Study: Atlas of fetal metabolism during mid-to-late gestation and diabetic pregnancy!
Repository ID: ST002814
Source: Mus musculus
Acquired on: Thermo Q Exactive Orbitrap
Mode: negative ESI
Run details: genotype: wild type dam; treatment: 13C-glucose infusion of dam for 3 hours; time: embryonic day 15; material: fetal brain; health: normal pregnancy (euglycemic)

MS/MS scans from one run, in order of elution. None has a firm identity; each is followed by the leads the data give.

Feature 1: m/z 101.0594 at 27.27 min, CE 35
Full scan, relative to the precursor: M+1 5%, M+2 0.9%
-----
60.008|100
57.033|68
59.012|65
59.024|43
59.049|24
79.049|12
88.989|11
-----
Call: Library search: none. Formula: undetermined. Losses from the precursor: C2H2O to 59.049, C3H6 to 59.012.

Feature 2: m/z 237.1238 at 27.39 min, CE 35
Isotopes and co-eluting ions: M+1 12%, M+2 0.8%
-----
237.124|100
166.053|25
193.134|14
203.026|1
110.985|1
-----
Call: Ion formula probably C12H17N2O3-.

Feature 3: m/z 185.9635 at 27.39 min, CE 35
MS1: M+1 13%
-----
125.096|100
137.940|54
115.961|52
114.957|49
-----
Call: Reads as inorganic or metal-containing ion.

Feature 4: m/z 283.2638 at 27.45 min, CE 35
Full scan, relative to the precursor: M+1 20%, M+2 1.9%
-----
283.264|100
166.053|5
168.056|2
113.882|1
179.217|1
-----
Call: Composition C18H35O2-; not identified further.

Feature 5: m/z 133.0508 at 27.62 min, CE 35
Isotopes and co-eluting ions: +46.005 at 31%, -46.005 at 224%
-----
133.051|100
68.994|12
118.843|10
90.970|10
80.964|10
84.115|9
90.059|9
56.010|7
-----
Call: Composition C5H9O4-; not identified further. This scan alone may not settle the call.

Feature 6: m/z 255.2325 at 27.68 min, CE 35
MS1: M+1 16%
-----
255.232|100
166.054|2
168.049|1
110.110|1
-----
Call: Composition C16H31O2-; not identified further.

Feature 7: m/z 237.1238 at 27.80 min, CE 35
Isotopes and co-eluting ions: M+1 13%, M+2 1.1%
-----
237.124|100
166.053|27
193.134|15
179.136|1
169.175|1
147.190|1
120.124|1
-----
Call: Ion formula probably C12H17N2O3-. This scan alone may not settle the call.

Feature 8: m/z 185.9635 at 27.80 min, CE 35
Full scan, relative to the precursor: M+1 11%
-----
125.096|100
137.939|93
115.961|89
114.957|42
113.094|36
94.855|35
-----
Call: Reads as inorganic or metal-containing ion.

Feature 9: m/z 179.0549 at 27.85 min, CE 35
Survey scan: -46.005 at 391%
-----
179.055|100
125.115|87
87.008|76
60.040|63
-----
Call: Ion formula probably C6H11O6-. This ion alone may not settle the call.

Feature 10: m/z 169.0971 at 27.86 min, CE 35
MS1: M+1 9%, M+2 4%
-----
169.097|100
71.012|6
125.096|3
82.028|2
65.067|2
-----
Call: Composition C8H13N2O2-; not identified further. This scan alone may not settle the call.

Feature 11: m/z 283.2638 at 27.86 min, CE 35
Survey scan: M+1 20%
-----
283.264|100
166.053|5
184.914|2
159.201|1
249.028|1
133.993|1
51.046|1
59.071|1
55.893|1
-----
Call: Ion formula probably C18H35O2-.
